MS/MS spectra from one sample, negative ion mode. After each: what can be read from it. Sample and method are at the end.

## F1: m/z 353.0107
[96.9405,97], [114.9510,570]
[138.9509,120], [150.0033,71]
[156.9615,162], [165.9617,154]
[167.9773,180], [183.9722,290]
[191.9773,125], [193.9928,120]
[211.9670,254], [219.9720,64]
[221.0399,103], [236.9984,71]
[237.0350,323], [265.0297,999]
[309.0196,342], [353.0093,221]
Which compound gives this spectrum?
Likely inorganic or metal-containing ion. This scan alone may not settle the call. Confidence 0.78. Eluted at 112 s. Energy setting: 35.

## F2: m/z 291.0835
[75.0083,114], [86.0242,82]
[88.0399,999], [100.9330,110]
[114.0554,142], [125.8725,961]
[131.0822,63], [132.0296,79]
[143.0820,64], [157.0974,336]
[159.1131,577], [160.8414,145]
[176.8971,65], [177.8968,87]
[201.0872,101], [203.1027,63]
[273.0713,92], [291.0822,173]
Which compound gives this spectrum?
Likely EDTA, O=C(O)CN(CCN(CC(=O)O)CC(=O)O)CC(=O)O (C10H16N2O8, [M-H]-). Class: Carboxylic acids and derivatives. Confidence 0.80. Eluted at 113 s. Energy setting: 35.
Peak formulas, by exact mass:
  291.0822 = C10H15N2O8- (precursor)
  273.0713 = C10H13N2O7- (loss of H2O)
  203.1027 = C8H15N2O4- (loss of C2O4)
  201.0872 = C8H13N2O4- (loss of C2H2O4)
  159.1131 = C7H15N2O2-
  157.0974 = C7H13N2O2-
  143.0820 = C6H11N2O2-
  132.0296 = C4H6NO4- from *N(CC(=O)O)CC(=O)O
  131.0822 = C5H11N2O2-
  114.0554 = C5H8NO2-
  88.0399 = C3H6NO2-
  86.0242 = C3H4NO2-
  75.0083 = C2H3O3-
Candidates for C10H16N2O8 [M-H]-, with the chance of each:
  EDTA, O=C(O)CN(CCN(CC(=O)O)CC(=O)O)CC(=O)O, p=0.80
  CC(N(CC(=O)O)CC(=O)O)N(CC(=O)O)CC(=O)O, p=0.05
  not listed, p=0.15

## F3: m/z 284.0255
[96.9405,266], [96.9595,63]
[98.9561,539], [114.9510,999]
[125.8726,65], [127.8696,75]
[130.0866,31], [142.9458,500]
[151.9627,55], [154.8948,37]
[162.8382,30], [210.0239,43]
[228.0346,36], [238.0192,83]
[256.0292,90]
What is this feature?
Likely inorganic or metal-containing ion. Confidence 0.80. Eluted at 113 s. Energy setting: 35.

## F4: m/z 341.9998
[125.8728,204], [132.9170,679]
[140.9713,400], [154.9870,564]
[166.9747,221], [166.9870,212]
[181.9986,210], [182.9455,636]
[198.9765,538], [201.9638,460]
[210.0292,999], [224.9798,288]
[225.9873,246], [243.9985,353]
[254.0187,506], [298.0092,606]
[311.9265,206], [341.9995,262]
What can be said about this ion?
Likely inorganic or metal-containing ion. Confidence 0.80. Eluted at 113 s. Energy setting: 35.

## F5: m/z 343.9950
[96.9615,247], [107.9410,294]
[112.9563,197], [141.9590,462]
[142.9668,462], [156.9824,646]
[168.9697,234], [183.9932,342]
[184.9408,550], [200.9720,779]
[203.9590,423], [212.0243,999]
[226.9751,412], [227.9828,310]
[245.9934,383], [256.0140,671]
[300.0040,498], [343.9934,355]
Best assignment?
Likely inorganic or metal-containing ion. Confidence 0.80. Eluted at 113 s. Energy setting: 35.

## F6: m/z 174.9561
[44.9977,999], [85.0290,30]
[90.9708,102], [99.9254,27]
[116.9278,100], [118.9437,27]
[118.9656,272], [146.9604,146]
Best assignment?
Likely inorganic or metal-containing ion. Confidence 0.80. Eluted at 113 s. Energy setting: 35.

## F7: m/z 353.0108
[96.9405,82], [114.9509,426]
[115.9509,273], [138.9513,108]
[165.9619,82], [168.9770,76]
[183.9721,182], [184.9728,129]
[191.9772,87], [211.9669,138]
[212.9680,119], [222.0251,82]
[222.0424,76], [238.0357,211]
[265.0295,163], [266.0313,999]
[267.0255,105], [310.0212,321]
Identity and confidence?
Likely inorganic or metal-containing ion. This scan alone may not settle the call. Confidence 0.78. Eluted at 113 s. Energy setting: 35.

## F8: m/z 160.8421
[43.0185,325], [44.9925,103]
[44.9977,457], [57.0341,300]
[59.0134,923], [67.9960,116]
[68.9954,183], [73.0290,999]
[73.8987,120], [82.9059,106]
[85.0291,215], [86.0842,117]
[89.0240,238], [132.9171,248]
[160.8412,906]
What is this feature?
No annotation. Eluted at 113 s. Energy setting: 35.

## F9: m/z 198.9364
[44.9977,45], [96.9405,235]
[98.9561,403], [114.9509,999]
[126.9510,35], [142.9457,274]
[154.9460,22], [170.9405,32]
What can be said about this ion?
Likely inorganic or metal-containing ion. Confidence 0.80. Eluted at 114 s. Energy setting: 35.

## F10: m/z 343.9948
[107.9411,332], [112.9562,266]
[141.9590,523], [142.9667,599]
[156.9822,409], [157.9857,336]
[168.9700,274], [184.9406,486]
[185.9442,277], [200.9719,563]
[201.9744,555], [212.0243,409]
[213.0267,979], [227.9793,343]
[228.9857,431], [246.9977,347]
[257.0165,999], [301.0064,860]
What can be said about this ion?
Likely inorganic or metal-containing ion. Confidence 0.80. Eluted at 114 s. Energy setting: 35.

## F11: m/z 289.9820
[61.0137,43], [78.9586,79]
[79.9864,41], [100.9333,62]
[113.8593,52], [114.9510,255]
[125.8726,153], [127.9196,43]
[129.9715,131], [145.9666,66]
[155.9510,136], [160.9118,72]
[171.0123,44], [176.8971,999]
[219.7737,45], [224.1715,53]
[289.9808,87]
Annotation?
Likely inorganic or metal-containing ion. Confidence 0.80. Eluted at 114 s. Energy setting: 35.

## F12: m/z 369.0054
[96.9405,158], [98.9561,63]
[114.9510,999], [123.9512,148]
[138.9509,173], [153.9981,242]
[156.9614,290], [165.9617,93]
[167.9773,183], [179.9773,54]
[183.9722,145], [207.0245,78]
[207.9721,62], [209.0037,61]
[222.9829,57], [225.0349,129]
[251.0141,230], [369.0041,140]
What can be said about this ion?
Likely inorganic or metal-containing ion. Confidence 0.80. Eluted at 114 s. Energy setting: 35.

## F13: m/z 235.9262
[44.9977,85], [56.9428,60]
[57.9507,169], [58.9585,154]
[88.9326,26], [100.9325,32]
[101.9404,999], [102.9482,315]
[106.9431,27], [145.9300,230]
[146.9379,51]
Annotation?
Likely inorganic or metal-containing ion. Confidence 0.80. Eluted at 114 s. Energy setting: 35.

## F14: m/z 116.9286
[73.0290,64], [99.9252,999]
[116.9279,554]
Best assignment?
Likely inorganic or metal-containing ion. This scan alone may not settle the call. Confidence 0.78. Eluted at 115 s. Energy setting: 35.

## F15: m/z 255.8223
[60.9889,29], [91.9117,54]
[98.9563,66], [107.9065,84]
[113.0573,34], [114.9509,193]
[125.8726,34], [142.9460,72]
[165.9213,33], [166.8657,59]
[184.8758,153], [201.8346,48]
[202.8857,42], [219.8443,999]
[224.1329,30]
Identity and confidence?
Likely inorganic or metal-containing ion. Confidence 0.80. Eluted at 115 s. Energy setting: 35.

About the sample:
Organism or sample type: Homo sapiens
MS platform: Thermo Orbitrap Fusion Lumos Tribrid
Method: reversed-phase negative
Clinical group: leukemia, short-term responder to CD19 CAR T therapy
Time: day 28 after CAR T infusion
Material: bone marrow serum
Treatment: CD19 CAR T cell therapy
Sample metadata: sample source: Bone marrow serum
Dataset: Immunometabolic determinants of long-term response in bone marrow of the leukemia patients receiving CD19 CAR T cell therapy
